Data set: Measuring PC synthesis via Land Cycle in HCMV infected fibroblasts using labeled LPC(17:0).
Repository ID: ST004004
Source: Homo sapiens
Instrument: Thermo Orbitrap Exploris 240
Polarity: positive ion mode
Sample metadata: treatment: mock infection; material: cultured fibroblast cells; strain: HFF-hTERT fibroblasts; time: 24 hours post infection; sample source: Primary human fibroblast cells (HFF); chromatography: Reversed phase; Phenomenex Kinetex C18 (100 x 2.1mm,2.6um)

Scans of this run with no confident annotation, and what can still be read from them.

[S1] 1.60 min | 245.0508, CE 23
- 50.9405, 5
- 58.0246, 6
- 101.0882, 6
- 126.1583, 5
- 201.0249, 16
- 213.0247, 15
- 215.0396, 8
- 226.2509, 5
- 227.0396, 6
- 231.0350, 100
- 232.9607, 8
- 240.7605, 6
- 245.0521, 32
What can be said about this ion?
Neutral losses: CH4O to 213.0247. Tentative formulas, best first: C10H14ClN2OS+ (44% of fragment height); C9H14N2O2PS+ (57% of fragment height).

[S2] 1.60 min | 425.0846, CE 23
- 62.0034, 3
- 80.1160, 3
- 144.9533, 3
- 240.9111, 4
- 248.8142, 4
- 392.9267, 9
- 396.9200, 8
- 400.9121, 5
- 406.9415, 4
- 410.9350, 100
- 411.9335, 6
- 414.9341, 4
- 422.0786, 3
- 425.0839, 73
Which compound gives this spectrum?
Reads as inorganic or metal-containing ion.

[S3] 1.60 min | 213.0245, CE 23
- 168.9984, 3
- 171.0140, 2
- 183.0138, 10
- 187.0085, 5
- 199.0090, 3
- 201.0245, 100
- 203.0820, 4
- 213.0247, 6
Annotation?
Tentative formulas, best first: C9H10ClN2S+ (62% of fragment height); C6H13O4S2+ (81% of fragment height). If right, neutral C9H9ClN2S, [M+H]+.

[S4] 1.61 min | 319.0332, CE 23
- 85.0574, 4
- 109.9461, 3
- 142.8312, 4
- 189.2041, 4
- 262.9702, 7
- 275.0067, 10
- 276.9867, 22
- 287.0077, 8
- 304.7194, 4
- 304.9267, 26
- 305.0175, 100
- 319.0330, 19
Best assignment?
Tentative formulas, best first: C12H16ClN2O2S2+ (66% of fragment height); C8H15O11S+ (54% of fragment height). The spectrum may be mixed.

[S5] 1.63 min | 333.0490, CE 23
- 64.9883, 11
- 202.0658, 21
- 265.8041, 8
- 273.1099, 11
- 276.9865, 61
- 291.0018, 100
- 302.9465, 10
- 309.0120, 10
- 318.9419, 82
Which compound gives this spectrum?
Neutral losses: C3H6 to 291.0018, C4H8 to 276.9865.

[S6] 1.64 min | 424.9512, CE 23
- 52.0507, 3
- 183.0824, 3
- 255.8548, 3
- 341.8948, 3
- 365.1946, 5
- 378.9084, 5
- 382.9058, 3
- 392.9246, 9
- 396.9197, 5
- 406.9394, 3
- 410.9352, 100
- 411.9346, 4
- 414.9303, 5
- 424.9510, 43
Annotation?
Reads as inorganic or metal-containing ion. The spectrum may be mixed.

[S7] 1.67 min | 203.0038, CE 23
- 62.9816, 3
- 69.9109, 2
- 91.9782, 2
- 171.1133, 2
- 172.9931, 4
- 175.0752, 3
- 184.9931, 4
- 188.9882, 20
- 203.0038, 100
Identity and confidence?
Neutral losses: H2O to 184.9931, CH2O to 172.9931. Tentative formulas, best first: C7H8ClN2OS+ (53% of fragment height); C6H8N2O2PS+ (53% of fragment height). If right, neutral C7H7ClN2OS, [M+H]+. If C7H8ClN2OS+: fragments: 188.9882 C6H6ClN2OS+, 184.9931 C7H6ClN2S+, 172.9931 C6H6ClN2S+.

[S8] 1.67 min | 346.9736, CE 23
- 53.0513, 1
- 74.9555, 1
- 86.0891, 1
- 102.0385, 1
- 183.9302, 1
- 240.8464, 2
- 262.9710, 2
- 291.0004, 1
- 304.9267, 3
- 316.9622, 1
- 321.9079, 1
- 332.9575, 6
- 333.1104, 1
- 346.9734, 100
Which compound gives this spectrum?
Reads as inorganic or metal-containing ion.

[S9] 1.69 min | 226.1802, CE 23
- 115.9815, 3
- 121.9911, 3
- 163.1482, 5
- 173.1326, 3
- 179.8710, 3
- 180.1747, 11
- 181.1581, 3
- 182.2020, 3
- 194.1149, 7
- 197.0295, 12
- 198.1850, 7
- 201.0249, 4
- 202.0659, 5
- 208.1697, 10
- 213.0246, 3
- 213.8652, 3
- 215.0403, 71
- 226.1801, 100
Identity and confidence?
Tentative composition C13H24NO2+. A better scan would help confirm this.

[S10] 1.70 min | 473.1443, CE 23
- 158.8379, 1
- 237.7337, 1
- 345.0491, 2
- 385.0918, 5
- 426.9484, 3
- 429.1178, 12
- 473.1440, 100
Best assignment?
Tentatively O=C1OCCOCCOC(=O)c2cccc(c2)C(=O)OCCOCCOC(=O)c2cccc1c2 or a related isomer (C24H24O10, [M+H]+). A better scan would help confirm this.
Assigned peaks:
  385.0918 C20H17O8+ loss of C4H8O2
  429.1178 C22H21O9+ loss of C2H4O
  473.1440 precursor
Chance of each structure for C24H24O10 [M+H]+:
  O=C1OCCOCCOC(=O)c2ccc(cc2)C(=O)OCCOCCOC(=O)c2ccc1cc2 0.29
  O=C1OCCOCCOC(=O)c2cccc(c2)C(=O)OCCOCCOC(=O)c2cccc1c2 0.21
  O=C1OCCOCCOC(=O)c2ccccc2C(=O)OCCOCCOC(=O)c2ccccc21 0.04
  none of these 0.46

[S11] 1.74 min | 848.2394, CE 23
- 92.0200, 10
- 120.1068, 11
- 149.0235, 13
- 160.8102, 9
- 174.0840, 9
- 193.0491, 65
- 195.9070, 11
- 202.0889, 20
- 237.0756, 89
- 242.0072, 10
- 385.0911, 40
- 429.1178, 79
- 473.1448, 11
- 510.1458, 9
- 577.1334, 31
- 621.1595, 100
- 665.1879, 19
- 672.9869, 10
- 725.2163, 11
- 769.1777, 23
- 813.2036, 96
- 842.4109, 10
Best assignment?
Ion C42H42NO18+, likely [M+NH4]+ of C42H38O18; structure open.
Assigned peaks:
  149.0235 C8H5O3+
  193.0491 C10H9O4+
  237.0756 C12H13O5+
  385.0911 C20H17O8+
  429.1178 C22H21O9+
  473.1448 C24H25O10+
  510.1458 C19H28NO15+
  577.1334 C30H25O12+
  621.1595 C32H29O13+
  665.1879 C34H33O14+
  769.1777 C40H33O16+ loss of C2H9NO2
  813.2036 C42H37O17+ loss of H2O + NH3
Chance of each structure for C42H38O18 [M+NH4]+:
  O=C(OCCO)c1ccc(C(=O)OCCOC(=O)c2ccc(C(=O)OCCOC(=O)c3ccc(C(=O)OCCOC(=O)c4ccc(C(=O)OCCO)cc4)cc3)cc2)cc1 0.48
  none of these 0.52

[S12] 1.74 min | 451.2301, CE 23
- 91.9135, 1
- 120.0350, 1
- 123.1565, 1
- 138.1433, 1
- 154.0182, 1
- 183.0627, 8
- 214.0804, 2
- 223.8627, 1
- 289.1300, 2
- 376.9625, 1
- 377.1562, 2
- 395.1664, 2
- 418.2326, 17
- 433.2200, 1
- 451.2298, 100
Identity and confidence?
Tentative composition C22H36NaO8+.

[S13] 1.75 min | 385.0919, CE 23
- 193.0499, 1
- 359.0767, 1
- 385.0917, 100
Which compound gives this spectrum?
Tentative composition C20H17O8+. A better scan would help confirm this.
Assigned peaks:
  193.0499 C10H9O4+
  359.0767 C18H15O8+ loss of C2H2
  385.0917 precursor

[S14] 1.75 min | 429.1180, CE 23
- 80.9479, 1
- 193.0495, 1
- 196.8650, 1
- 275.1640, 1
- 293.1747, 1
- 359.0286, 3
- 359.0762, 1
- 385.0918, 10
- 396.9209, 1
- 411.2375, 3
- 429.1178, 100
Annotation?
Reads as siloxane background ion. A better scan would help confirm this.

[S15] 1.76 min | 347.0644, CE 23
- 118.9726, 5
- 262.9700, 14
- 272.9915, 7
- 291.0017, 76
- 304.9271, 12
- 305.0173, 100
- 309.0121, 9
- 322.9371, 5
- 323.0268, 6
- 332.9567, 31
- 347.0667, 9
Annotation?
Neutral losses: C3H6 to 305.0173, C4H8 to 291.0017.

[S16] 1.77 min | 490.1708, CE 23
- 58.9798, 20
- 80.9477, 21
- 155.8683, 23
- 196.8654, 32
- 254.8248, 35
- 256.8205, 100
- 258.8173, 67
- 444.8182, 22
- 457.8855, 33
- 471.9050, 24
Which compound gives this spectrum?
Tentative composition C24H28NO10+. This ion alone may not settle the call. Some main peaks are unassigned, so the spectrum may be mixed.

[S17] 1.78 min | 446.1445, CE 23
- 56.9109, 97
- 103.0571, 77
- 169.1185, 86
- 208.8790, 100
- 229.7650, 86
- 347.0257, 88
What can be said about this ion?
Tentative composition C22H24NO9+. This ion alone may not settle the call. Some main peaks are unassigned, so the spectrum may be mixed.

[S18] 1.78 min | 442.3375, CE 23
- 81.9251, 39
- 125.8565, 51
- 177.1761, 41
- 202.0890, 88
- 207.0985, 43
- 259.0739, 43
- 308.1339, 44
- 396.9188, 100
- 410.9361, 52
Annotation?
Tentative composition C21H48NO8+. A better scan would help confirm this. Some main peaks are unassigned, so the spectrum may be mixed.

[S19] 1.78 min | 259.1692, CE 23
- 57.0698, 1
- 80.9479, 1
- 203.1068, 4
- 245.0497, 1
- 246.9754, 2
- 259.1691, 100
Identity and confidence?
The ion is C17H23O2+. A better scan would help confirm this.
Assigned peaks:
  57.0698 C4H9+
  203.1068 C13H15O2+ loss of C4H8
  259.1691 precursor
